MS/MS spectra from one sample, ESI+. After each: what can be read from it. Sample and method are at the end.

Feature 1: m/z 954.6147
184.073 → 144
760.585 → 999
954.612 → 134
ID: Tentative composition C53H90NNaO10P+. Another ion of the same compound would help confirm this. RT 6.6 min.

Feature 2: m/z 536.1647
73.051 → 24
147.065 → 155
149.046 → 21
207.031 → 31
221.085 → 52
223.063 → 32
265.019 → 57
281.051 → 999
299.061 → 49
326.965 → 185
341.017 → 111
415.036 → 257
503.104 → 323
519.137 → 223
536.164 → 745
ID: Reads as siloxane background ion. RT 6.8 min.

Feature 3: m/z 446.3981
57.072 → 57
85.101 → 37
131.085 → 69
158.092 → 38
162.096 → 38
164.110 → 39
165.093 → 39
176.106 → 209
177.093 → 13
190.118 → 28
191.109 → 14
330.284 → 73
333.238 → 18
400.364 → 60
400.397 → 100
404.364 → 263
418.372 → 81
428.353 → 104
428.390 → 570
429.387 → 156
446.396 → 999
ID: Precursor loses H2O to 428.390. Tentative formulas, best first: C29H52NO2+ 0.96. The first would be C29H51NO2 as [M+H]+. Under C29H52NO2+: assigned ions: 428.390 C29H50NO+, 400.397 C28H50N+, 176.106 C11H14NO+. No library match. RT 6.6 min.

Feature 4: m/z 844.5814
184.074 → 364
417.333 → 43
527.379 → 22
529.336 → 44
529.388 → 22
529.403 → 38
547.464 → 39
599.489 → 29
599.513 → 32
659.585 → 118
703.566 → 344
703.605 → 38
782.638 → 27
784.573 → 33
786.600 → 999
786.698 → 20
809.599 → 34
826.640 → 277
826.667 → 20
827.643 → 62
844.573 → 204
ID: Precursor loses C2H8NO4P to 703.566. Tentative composition C49H83NO8P+. RT 6.9 min.

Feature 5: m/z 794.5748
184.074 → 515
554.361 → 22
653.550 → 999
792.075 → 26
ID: Tentative composition C45H81NO8P+. RT 6.9 min.

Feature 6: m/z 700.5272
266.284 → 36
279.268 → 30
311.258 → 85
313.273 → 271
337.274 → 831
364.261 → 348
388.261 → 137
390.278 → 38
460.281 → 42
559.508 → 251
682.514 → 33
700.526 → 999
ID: Precursor loses C2H8NO4P to 559.508. A weak lead: PE O-34:3, C39H74NO7P, [M+H]+. RT 6.7 min.

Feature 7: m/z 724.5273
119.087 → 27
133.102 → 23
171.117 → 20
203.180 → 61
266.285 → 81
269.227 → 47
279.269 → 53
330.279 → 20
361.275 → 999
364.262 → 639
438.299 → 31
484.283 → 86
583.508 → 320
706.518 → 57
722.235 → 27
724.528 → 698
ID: Precursor loses C2H8NO4P to 583.508. A weak lead: PE O-36:5, C41H74NO7P, [M+H]+. RT 6.6 min.

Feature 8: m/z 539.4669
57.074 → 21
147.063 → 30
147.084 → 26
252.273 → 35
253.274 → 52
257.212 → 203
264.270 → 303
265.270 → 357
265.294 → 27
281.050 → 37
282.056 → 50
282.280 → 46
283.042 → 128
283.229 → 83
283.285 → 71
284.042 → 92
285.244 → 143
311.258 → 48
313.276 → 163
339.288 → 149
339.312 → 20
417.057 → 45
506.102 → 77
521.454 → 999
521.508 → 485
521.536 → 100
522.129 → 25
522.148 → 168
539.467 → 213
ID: Tentative composition C33H63O5+. This scan alone may not settle the call. RT 6.9 min.

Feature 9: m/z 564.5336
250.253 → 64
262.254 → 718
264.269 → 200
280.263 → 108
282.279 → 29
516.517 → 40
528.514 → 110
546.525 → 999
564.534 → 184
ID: Precursor loses H2O to 546.525, 2 H2O to 528.514. Peaks explained: 546.525 C36H68NO2+, 264.269 C18H34N+, 262.254 C18H32N+. A weak lead: Cer 36:2;O2, C36H69NO3, [M+H]+. RT 6.9 min.

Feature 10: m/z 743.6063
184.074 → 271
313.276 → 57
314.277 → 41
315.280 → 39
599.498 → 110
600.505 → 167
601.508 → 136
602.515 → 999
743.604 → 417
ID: [M+H]+ of SM 37:2;O2, C42H83N2O6P. This scan alone may not settle the call. RT 6.4 min.

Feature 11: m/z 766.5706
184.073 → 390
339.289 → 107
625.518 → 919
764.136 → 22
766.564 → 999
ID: Formula: undetermined. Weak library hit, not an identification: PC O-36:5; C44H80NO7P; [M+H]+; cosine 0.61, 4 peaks. RT 6.5 min.

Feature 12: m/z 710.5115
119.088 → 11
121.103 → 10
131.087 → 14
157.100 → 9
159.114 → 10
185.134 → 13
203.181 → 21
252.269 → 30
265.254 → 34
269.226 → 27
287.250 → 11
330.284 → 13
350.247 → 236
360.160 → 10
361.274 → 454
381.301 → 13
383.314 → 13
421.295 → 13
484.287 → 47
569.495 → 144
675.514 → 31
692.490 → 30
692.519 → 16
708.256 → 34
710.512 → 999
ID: Precursor loses C2H8NO4P to 569.495. Fragment formulas: 569.495 C38H65O3+, 361.274 C23H37O3+, 265.254 C18H33O+, 252.269 C17H34N+. Tentative composition C40H73NO7P+. RT 6.4 min.

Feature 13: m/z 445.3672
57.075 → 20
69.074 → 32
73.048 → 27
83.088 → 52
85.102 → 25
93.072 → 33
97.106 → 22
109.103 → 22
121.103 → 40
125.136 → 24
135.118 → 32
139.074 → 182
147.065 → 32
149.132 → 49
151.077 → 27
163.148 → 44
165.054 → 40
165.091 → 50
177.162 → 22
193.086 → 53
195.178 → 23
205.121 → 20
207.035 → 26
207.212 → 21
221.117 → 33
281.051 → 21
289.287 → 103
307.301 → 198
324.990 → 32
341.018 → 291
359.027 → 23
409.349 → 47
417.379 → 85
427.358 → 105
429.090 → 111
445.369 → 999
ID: Precursor loses H2O to 427.358. Composition C29H49O3+; not identified further. This scan alone may not settle the call. RT 6.7 min.

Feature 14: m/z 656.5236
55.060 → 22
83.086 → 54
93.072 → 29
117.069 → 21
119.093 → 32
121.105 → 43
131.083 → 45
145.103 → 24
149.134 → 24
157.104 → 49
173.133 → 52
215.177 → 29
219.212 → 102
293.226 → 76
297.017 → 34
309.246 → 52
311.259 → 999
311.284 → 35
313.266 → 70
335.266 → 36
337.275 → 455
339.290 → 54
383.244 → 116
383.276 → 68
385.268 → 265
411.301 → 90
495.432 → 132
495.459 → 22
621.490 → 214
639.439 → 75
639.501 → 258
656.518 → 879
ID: Precursor loses NH3 to 639.501, H2O + NH3 to 621.490. Small ions: 173.133 C13H17+, 83.086 C6H11+. Formula: undetermined. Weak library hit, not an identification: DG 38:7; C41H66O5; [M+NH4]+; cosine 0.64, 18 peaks. RT 7.0 min.

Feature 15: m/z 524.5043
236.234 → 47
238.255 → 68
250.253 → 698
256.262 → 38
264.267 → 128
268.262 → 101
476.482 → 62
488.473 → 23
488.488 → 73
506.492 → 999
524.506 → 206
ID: Assigned ions: 506.492 C33H64NO2+, 476.482 C32H62NO+, 250.253 C17H32N+. A weak lead: Cer 33:1;O2, C33H65NO3, [M+H]+. RT 6.5 min.

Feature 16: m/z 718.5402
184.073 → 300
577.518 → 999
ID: Fragments: 577.518 C37H69O4+, 184.073 C5H15NO4P+. Tentative composition C39H77NO8P+. Class: Glycerophospholipids. RT 6.8 min.

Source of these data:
Species: Rattus norvegicus
Study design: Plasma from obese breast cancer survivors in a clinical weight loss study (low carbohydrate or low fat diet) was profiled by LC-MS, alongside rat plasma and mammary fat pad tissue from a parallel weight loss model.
Method: QTOF positive mode
Material: mammary gland fat pad
Data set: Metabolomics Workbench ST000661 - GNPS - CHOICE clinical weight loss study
Tags: Metabolomics Workbench, ST000661, MS analysis
MassIVE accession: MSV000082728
